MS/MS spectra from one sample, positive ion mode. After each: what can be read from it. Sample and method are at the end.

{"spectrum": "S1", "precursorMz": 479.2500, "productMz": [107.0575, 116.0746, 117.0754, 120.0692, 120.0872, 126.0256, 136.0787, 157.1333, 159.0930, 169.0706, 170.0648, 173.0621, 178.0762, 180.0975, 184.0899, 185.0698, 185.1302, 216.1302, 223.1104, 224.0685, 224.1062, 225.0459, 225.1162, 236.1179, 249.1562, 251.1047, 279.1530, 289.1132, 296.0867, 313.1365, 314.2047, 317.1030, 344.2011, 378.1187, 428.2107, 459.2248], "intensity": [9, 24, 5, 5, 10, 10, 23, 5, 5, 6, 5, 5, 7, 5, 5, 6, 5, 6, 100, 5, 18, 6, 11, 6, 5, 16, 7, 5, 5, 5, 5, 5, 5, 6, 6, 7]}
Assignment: Tentative composition C26H39O6S+. This ion alone may not settle the call. (p = 0.55). It comes off at 208 s.
Annotated peaks: m/z 223.1104 C16H15O+ | m/z 225.0459 C7H13O6S+ | m/z 225.1162 C9H21O4S+ | m/z 251.1047 C17H15O2+ | m/z 289.1132 C13H21O5S+

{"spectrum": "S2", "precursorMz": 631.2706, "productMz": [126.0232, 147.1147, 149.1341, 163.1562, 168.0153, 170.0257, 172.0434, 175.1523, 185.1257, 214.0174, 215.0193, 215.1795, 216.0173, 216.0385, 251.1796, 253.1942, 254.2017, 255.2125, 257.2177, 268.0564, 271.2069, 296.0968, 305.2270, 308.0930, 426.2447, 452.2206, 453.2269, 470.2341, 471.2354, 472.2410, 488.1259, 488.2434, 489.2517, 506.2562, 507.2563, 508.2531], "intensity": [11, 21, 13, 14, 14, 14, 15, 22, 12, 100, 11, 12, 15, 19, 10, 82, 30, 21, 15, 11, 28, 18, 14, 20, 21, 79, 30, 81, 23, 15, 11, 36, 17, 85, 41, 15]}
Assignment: By mass alone: 163.1562 C6H19N4O+, 149.1341 C11H17+. No formula scored well. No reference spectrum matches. It comes off at 214 s.

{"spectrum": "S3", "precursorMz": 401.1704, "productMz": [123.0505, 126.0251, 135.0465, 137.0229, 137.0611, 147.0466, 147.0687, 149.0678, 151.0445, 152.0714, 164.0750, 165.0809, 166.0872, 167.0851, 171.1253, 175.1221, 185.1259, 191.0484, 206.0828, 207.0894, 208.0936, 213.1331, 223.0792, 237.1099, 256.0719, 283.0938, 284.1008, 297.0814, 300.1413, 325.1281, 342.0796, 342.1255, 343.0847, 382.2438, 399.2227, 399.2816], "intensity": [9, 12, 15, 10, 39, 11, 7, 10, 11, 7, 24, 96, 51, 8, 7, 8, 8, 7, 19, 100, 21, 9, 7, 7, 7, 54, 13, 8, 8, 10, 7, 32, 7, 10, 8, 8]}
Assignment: Tentative composition C21H25N2O6+. (p = 0.54). It comes off at 216 s.
Annotated peaks: m/z 137.0229 C7H5O3+ | m/z 137.0611 C8H9O2+ | m/z 152.0714 C8H10NO2+ | m/z 166.0872 C9H12NO2+ | m/z 175.1221 C11H15N2+ | m/z 206.0828 C11H12NO3+ | m/z 237.1099 C8H17N2O6+ | m/z 283.0938 C12H15N2O6+

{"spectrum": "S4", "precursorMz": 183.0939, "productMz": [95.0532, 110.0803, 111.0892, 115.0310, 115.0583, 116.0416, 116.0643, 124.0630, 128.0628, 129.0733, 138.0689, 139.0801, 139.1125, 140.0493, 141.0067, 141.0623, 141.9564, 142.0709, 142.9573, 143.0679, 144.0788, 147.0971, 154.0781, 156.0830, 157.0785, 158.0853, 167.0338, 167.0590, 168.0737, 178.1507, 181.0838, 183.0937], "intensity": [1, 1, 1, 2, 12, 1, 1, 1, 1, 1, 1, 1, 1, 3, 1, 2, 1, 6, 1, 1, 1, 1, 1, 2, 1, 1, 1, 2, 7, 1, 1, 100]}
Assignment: Mass differences fit HCN to 156.0830, C5H8 to 115.0310. No formula scored well. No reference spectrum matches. It comes off at 218 s.

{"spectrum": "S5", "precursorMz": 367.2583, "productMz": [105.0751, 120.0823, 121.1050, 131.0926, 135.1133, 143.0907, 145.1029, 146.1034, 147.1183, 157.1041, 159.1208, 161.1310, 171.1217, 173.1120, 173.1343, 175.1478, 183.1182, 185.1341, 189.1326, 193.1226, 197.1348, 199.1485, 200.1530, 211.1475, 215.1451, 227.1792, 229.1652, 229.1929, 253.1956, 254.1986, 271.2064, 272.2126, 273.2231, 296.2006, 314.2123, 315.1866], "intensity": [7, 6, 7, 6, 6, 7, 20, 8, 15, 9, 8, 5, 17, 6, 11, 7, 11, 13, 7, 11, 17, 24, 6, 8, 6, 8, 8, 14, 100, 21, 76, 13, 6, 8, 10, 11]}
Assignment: Tentative formulas, best first: C20H35N2O4+, score 0.52. If right, neutral C20H34N2O4, [M+H]+. Assuming C20H35N2O4+: assigned ions: 314.2123 C20H28NO2+, 296.2006 C20H26NO+, 273.2231 C19H29O+, 271.2064 C19H27O+, 253.1956 C19H25+, 229.1929 C12H25N2O2+, 227.1792 C17H23+, 199.1485 C15H19+, 197.1348 C15H17+, 193.1226 C12H17O2+, 185.1341 C14H17+, 183.1182 C14H15+, 175.1478 C13H19+, 173.1343 C13H17+, 147.1183 C11H15+, 145.1029 C11H13+, 135.1133 C5H15N2O2+, 120.0823 C8H10N+. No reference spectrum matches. It comes off at 226 s.

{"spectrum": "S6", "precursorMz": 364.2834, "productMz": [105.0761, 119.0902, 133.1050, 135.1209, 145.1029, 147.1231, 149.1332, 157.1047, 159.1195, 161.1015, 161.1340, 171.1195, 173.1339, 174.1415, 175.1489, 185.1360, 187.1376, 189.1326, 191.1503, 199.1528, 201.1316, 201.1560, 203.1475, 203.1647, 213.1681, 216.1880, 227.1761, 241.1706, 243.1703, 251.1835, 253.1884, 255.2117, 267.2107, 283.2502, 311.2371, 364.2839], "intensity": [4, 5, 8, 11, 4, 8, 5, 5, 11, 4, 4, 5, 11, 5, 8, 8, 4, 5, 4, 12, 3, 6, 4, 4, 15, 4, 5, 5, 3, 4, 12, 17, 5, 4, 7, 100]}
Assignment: The ion is C22H38NO3+. It comes off at 272 s.

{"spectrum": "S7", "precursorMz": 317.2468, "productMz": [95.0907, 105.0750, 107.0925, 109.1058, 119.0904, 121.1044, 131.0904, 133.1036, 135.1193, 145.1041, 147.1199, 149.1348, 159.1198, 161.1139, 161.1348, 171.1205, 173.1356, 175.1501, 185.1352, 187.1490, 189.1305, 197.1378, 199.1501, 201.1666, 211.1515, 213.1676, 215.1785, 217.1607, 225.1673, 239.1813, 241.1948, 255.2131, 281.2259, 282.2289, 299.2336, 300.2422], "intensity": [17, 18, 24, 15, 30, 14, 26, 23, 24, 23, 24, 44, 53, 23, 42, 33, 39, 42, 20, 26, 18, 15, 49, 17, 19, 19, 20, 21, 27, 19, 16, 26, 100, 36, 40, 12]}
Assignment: Tentative composition C21H33O2+. A better scan would help confirm this. Much of the strong signal is not assigned to this ion. It comes off at 295 s.

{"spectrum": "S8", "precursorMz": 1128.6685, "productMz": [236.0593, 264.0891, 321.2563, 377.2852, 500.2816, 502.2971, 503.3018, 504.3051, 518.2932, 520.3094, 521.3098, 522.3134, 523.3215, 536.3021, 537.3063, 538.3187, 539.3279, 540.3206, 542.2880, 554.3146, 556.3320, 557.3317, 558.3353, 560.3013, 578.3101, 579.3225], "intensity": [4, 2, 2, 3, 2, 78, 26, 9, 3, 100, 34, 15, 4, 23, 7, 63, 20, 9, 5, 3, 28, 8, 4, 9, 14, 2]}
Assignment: The ion is C58H102N3O14S2+. This ion alone may not settle the call. Much of the strong signal is not assigned to this ion. It comes off at 299 s.

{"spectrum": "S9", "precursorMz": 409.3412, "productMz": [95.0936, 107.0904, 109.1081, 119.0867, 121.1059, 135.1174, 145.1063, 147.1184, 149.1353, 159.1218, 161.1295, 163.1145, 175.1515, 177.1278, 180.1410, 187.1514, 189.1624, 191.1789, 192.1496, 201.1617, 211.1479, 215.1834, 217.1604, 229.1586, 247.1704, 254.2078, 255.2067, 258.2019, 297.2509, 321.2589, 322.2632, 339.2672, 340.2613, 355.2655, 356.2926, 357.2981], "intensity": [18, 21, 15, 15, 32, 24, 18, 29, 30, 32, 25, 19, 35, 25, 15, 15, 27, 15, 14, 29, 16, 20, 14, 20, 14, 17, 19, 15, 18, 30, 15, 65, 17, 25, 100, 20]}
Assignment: The ion is C24H45N2O3+. This ion alone may not settle the call. It comes off at 307 s.

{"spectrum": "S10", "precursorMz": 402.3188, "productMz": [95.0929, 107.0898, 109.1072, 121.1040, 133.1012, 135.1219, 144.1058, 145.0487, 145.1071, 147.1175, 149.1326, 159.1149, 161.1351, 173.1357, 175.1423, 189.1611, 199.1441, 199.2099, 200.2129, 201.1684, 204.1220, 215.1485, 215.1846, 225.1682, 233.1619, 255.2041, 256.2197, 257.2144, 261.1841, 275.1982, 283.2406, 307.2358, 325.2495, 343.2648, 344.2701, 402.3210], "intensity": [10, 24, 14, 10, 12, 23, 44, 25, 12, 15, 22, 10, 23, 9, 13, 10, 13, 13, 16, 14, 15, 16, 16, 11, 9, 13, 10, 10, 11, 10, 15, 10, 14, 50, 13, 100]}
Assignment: No formula scored well. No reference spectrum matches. It comes off at 308 s.

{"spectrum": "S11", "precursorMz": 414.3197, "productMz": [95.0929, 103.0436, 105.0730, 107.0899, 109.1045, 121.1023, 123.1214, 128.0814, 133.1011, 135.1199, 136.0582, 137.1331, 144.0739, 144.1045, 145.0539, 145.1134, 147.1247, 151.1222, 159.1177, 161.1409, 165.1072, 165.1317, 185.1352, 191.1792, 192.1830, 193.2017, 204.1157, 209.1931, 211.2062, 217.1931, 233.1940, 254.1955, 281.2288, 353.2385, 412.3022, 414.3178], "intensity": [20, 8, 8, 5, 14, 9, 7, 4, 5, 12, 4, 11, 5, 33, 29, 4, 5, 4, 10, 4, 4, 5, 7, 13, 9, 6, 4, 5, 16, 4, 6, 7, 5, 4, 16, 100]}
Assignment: The ion is C23H44NO5+. A better scan would help confirm this. It comes off at 314 s.

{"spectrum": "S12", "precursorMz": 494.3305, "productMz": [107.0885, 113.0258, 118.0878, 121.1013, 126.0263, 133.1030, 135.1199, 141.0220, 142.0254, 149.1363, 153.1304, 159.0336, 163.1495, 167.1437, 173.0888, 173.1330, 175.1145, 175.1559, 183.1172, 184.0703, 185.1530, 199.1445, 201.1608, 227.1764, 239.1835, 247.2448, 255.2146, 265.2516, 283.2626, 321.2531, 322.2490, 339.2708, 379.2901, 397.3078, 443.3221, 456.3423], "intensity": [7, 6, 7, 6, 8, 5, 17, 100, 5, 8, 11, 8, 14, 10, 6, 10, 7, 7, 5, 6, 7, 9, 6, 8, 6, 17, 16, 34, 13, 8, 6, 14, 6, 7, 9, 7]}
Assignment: Tentative composition C24H48NO9+. This ion alone may not settle the call. (p = 0.77). It comes off at 330 s.
Annotated peaks: m/z 121.1013 C9H13+ | m/z 133.1030 C10H13+ | m/z 163.1495 C12H19+ | m/z 167.1437 C11H19O+ | m/z 173.1330 C13H17+ | m/z 183.1172 C14H15+ | m/z 185.1530 C11H21O2+ | m/z 247.2448 C18H31+ | m/z 265.2516 C18H33O+ | m/z 283.2626 C18H35O2+

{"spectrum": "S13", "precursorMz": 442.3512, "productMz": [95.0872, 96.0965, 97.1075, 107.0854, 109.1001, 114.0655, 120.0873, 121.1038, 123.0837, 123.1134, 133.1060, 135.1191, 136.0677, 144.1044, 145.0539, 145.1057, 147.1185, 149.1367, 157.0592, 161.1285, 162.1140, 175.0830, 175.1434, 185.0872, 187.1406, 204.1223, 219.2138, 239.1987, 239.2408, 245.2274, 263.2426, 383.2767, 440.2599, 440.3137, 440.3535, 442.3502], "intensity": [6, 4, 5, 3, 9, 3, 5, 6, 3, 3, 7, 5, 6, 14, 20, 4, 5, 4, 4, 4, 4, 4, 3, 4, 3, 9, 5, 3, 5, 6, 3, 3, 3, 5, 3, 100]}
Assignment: Mass differences fit C3H9N to 383.2767. By mass alone: 135.1191 C10H15+, 95.0872 C7H11+. No formula scored well. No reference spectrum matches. It comes off at 336 s.

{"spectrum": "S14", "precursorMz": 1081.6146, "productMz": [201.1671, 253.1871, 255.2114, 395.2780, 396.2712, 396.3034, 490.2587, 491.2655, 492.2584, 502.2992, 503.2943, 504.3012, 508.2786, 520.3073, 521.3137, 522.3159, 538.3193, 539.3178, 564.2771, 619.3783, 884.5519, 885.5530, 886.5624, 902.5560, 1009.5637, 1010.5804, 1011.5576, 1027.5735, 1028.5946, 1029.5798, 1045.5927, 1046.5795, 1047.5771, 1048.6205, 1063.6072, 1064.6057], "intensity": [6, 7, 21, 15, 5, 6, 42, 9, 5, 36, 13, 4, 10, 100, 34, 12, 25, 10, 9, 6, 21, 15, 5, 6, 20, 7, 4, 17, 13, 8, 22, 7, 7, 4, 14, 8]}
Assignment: Tentative composition C54H94N2NaO14S2+. This ion alone may not settle the call. (p = 0.61). It comes off at 342 s.
Annotated peaks: m/z 201.1671 C12H25S+ | m/z 1063.6072 C54H92N2NaO13S2+ loss of H2O

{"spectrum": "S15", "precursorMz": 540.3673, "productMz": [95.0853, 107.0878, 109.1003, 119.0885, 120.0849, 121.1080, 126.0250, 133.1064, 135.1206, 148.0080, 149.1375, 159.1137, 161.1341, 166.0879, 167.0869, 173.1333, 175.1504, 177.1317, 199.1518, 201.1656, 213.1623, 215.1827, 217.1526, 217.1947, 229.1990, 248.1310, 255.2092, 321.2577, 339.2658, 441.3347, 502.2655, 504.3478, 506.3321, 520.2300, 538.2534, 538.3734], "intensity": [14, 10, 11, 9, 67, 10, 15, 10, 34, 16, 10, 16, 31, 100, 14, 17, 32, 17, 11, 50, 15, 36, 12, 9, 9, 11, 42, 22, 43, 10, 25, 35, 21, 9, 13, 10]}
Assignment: Tentatively Phenylalanine conjugated chenodeoxycholic acid, CC(CCC(=O)NC(Cc1ccccc1)C(=O)O)C1CCC2C3C(O)CC4CC(O)CCC4(C)C3CCC12C or a related isomer (C33H49NO5, [M+H]+). Likely class: Steroids and steroid derivatives. (p = 0.61). It comes off at 346 s.
Annotated peaks: m/z 95.0853 C7H11+ | m/z 109.1003 C8H13+ | m/z 161.1341 C12H17+ | m/z 166.0879 C9H12NO2+ | m/z 167.0869 C13H11+ | m/z 173.1333 C13H17+ | m/z 175.1504 C13H19+ | m/z 201.1656 C15H21+ | m/z 213.1623 C16H21+ | m/z 217.1947 C16H25+ | m/z 248.1310 C14H18NO3+ | m/z 255.2092 C19H27+ | m/z 321.2577 C24H33+ | m/z 339.2658 C24H35O+ | m/z 441.3347 C29H45O3+ loss of C4H5NO2 | m/z 504.3478 C33H46NO3+ loss of 2 H2O | m/z 506.3321 C32H44NO4+ loss of CH6O
Chance of each structure for C33H49NO5 [M+H]+: Phenylalanine conjugated chenodeoxycholic acid, CC(CCC(=O)NC(Cc1ccccc1)C(=O)O)C1CCC2C3C(O)CC4CC(O)CCC4(C)C3CCC12C, p=16% | CC(CCC(=O)NC(CC(=O)O)c1ccccc1)C1CCC2C3C(O)CC4CC(O)CCC4(C)C3CCC12C, p=7% | Phe-DCA, CC(CCC(=O)NC(Cc1ccccc1)C(=O)O)C1CCC2C3CCC4CC(O)CCC4(C)C3CC(O)C12C, p=4% | none of these, p=73%

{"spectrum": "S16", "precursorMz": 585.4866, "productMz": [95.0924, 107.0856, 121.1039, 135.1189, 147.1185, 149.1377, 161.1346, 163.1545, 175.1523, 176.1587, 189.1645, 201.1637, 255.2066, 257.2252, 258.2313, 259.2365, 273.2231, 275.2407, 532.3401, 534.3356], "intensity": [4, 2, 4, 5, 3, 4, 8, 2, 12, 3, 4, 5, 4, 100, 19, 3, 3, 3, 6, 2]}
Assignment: Tentative composition C38H65O4+. (p = 0.62). It comes off at 351 s.
Annotated peaks: m/z 135.1189 C10H15+ | m/z 161.1346 C12H17+ | m/z 189.1645 C14H21+ | m/z 201.1637 C15H21+ | m/z 257.2252 C19H29+

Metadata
Source given for the study: animalia
Mass spectrometer: maXis
Preparation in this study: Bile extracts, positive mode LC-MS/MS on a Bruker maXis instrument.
Method: positive mode LC-MS/MS, maXis
Material: bile
Study: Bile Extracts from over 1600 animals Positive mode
